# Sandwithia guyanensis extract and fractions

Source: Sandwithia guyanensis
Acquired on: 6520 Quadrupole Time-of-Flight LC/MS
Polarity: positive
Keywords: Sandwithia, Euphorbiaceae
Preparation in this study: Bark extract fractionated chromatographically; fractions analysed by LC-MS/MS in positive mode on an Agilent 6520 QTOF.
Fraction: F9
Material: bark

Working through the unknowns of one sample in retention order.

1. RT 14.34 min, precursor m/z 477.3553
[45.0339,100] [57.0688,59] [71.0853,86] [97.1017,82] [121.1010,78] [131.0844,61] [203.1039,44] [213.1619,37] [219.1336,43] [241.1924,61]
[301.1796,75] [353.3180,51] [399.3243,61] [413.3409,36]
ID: Best ion formula, uncertain: C29H49O5+.

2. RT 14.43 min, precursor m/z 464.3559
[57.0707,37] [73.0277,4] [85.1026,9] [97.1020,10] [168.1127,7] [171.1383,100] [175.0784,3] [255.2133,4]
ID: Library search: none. No formula scored well. Fragments with one fitting formula: 171.1383 C10H19O2+, 168.1127 C8H14N3O+.

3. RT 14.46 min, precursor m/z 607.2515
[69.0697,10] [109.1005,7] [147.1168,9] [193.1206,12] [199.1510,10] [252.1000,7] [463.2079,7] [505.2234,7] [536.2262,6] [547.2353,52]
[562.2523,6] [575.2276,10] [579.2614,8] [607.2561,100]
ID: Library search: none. No formula scored well. Neutral losses: CH4O to 575.2276. Fragments with one fitting formula: 147.1168 C11H15+, 109.1005 C8H13+, 69.0697 C5H9+.

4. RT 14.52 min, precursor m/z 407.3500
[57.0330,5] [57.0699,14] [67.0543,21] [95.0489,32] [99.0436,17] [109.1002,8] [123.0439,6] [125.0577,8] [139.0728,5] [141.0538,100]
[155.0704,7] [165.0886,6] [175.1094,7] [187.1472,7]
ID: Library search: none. No formula scored well. Fragments with one fitting formula: 155.0704 C8H11O3+, 123.0439 C7H7O2+, 67.0543 C5H7+, 57.0699 C4H9+.

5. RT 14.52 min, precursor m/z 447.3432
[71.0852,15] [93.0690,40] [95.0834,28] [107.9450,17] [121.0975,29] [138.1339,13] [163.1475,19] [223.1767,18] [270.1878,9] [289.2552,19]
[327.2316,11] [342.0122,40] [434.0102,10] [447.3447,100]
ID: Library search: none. No formula scored well. Fragments with one fitting formula: 163.1475 C12H19+, 121.0975 C4H13N2O2+, 71.0852 C5H11+.

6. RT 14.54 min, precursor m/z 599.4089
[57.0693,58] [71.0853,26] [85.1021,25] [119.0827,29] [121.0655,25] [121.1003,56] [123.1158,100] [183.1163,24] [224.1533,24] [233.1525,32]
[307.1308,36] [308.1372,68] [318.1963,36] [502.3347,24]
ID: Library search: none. No formula scored well. Fragments with one fitting formula: 121.0655 C8H9O+, 71.0853 C5H11+, 57.0693 C4H9+.

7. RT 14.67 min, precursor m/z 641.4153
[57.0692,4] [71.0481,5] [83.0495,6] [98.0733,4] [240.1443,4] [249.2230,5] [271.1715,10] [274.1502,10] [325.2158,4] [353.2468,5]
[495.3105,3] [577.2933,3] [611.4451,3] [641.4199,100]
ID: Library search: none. No formula scored well. Fragments with one fitting formula: 83.0495 C5H7O+, 57.0692 C4H9+.

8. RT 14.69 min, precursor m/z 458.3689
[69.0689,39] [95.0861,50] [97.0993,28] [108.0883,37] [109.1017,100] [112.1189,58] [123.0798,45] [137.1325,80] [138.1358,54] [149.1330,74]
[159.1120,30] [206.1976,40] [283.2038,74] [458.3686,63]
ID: Ion formula C30H49O3+; adduct and structure open. The selected precursor is its M+1 isotope peak.

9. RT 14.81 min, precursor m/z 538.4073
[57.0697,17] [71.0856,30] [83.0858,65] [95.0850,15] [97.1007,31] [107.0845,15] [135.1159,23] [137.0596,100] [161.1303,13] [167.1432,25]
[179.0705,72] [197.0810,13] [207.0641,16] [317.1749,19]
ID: Best ion formula, uncertain: C31H56NO6+. Estimated probability 0.61.
Peak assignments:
- 57.0697 = C4H9+
- 71.0856 = C5H11+
- 83.0858 = C6H11+
- 95.0850 = C7H11+
- 97.1007 = C7H13+
- 135.1159 = C10H15+
- 137.0596 = C8H9O2+
- 167.1432 = C11H19O+
- 179.0705 = C10H11O3+
- 197.0810 = C10H13O4+

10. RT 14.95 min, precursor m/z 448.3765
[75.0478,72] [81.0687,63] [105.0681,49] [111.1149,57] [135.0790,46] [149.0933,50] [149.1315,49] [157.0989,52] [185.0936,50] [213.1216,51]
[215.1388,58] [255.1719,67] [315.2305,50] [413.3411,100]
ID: Best ion formula, uncertain: C28H50NO3+. Much of the strong signal is not assigned to this ion.

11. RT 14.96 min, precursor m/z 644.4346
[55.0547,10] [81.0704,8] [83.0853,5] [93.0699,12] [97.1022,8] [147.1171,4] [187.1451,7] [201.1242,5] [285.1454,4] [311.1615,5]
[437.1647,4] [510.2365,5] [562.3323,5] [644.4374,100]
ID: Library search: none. No formula scored well. Fragments with one fitting formula: 147.1171 C11H15+, 93.0699 C7H9+, 83.0853 C6H11+, 81.0704 C6H9+, 55.0547 C4H7+.

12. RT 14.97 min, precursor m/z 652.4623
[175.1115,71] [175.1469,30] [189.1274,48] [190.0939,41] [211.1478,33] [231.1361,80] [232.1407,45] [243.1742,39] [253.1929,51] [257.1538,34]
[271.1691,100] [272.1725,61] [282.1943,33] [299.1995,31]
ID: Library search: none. No formula scored well.

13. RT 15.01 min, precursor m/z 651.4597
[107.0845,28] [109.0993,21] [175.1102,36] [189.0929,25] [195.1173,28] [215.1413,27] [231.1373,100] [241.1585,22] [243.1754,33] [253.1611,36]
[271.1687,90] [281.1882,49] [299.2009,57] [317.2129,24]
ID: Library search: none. No formula scored well.

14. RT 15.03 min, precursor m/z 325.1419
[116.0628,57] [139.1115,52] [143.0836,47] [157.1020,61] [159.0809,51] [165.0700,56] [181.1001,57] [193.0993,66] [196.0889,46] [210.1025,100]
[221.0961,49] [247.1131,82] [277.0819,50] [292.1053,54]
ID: Best ion formula, uncertain: C20H21O4+.

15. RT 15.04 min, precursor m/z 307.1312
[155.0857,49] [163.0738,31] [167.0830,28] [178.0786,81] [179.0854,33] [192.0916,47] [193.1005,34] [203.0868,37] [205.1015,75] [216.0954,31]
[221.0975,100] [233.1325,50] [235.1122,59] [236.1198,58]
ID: Best ion formula, uncertain: C20H19O3+. Estimated probability 0.81.
Peak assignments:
- 155.0857 = C12H11+
- 178.0786 = C14H10+•
- 179.0854 = C14H11+
- 193.1005 = C15H13+
- 205.1015 = C16H13+
- 233.1325 = C18H17+ loss of C2H2O3
- 235.1122 = C17H15O+ loss of C3H4O2
- 236.1198 = C17H16O+•

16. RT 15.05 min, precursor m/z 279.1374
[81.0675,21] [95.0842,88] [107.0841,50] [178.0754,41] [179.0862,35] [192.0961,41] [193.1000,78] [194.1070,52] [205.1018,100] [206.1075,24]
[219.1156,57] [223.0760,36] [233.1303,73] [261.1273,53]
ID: Best ion formula, uncertain: C19H19O2+.

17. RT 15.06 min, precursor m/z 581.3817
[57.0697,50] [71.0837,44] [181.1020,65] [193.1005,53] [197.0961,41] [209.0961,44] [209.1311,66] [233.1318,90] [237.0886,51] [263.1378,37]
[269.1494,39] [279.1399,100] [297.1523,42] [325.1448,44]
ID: Best ion formula, uncertain: C36H53O6+. This scan alone may not settle the call.

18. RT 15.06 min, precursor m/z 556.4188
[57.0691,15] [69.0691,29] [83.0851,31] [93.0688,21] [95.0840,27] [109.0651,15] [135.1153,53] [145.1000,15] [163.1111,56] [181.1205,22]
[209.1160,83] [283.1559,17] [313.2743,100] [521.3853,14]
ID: Best ion formula, uncertain: C31H58NO7+. Estimated probability 0.81.
Peak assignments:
- 57.0691 = C4H9+
- 69.0691 = C5H9+
- 83.0851 = C6H11+
- 109.0651 = C7H9O+
- 163.1111 = C11H15O+
- 283.1559 = C18H21NO2+•
- 313.2743 = C19H37O3+
- 521.3853 = C31H53O6+ loss of H2O + NH3

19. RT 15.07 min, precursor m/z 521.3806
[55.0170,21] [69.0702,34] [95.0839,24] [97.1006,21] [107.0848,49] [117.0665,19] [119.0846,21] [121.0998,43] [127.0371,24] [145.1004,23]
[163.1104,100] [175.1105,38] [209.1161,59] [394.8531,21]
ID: Best ion formula, uncertain: C31H53O6+.

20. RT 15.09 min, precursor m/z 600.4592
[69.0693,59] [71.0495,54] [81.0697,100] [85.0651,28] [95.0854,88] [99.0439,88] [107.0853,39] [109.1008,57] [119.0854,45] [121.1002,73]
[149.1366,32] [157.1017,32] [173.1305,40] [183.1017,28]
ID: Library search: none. No formula scored well. Fragments with one fitting formula: 157.1017 C12H13+, 119.0854 C9H11+, 109.1008 C8H13+, 107.0853 C8H11+, 99.0439 C5H7O2+, 95.0854 C7H11+, 85.0651 C5H9O+, 81.0697 C6H9+, 71.0495 C4H7O+, 69.0693 C5H9+.

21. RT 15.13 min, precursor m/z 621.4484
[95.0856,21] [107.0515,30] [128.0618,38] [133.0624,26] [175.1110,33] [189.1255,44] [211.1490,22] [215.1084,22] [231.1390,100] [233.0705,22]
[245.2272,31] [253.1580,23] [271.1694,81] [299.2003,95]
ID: Best ion formula, uncertain: C40H61O5+. Estimated probability 0.57.
Peak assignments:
- 95.0856 = C7H11+
- 128.0618 = C10H8+•
- 175.1110 = C12H15O+
- 211.1490 = C16H19+
- 231.1390 = C15H19O2+
- 245.2272 = C18H29+
- 253.1580 = C18H21O+
- 271.1694 = C18H23O2+
- 299.2003 = C20H27O2+

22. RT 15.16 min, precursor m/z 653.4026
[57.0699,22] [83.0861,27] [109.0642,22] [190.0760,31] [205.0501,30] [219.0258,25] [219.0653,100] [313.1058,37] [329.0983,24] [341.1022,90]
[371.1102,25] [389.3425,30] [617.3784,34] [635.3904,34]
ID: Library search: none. No formula scored well. Fragments with one fitting formula: 83.0861 C6H11+, 57.0699 C4H9+.

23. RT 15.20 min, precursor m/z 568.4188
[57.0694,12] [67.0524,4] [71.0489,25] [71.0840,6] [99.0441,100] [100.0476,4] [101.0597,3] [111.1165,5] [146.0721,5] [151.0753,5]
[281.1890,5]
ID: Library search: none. No formula scored well. Fragments with one fitting formula: 111.1165 C8H15+, 99.0441 C5H7O2+, 57.0694 C4H9+.

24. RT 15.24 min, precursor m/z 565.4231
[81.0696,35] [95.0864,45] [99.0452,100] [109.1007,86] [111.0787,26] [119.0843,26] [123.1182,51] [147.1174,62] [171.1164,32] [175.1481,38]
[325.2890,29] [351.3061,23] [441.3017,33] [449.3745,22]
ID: Best ion formula, uncertain: C37H57O4+.

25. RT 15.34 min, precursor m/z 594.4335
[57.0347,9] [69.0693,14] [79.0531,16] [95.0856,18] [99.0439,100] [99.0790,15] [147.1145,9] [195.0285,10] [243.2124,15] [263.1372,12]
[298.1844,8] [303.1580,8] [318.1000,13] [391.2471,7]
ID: Best ion formula, uncertain: C34H60NO7+. Estimated probability 0.81.
Peak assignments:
- 69.0693 = C5H9+
- 95.0856 = C7H11+
- 99.0439 = C5H7O2+
- 195.0285 = C9H7O5+
- 303.1580 = C18H23O4+
- 391.2471 = C23H35O5+

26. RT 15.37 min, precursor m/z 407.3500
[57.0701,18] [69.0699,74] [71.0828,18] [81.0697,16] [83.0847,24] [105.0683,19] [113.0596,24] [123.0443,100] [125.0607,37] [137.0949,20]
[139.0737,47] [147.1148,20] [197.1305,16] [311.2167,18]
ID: Best ion formula, uncertain: C26H47O3+. Estimated probability 0.88.
Peak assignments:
- 57.0701 = C4H9+
- 69.0699 = C5H9+
- 81.0697 = C6H9+
- 83.0847 = C6H11+
- 113.0596 = C6H9O2+
- 123.0443 = C7H7O2+
- 125.0607 = C7H9O2+

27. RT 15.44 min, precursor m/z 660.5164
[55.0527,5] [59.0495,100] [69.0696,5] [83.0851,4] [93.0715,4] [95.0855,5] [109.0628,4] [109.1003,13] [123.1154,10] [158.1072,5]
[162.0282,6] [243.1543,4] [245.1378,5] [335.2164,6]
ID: Best ion formula, uncertain: C40H70NO6+. Estimated probability 0.54.
Peak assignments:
- 59.0495 = C3H7O+
- 69.0696 = C5H9+
- 83.0851 = C6H11+
- 95.0855 = C7H11+
- 109.1003 = C8H13+
- 245.1378 = C12H21O5+

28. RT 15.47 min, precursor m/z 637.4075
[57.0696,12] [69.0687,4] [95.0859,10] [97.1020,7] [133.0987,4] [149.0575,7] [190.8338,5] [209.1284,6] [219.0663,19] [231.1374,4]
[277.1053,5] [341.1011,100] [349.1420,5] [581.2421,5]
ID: Best ion formula, uncertain: C39H57O7+. This ion alone may not settle the call. Estimated probability 0.74.
Peak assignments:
- 57.0696 = C4H9+
- 95.0859 = C7H11+
- 97.1020 = C7H13+
- 231.1374 = C15H19O2+
- 341.1011 = C19H17O6+
- 349.1420 = C22H21O4+

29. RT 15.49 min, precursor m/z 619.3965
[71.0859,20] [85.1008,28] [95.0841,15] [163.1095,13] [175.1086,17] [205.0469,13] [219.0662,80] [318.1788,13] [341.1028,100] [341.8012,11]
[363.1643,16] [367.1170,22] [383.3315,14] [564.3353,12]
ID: Best ion formula, uncertain: C39H55O6+. This scan alone may not settle the call. Estimated probability 0.79.
Peak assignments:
- 71.0859 = C5H11+
- 85.1008 = C6H13+
- 219.0662 = C12H11O4+
- 341.1028 = C19H17O6+
- 367.1170 = C21H19O6+
- 383.3315 = C27H43O+
